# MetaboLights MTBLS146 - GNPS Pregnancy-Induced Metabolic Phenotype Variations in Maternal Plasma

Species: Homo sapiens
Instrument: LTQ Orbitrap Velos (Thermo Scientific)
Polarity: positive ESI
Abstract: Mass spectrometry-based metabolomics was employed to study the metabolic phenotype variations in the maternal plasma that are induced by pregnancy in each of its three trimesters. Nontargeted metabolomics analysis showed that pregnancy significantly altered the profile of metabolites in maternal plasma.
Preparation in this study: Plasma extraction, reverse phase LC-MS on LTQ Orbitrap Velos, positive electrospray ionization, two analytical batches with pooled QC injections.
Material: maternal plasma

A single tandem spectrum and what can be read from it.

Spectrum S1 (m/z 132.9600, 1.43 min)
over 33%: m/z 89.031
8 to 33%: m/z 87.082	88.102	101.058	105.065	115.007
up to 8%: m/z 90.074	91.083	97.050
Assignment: Reads as inorganic or metal-containing ion. This scan alone may not settle the call. Estimated probability 0.78.
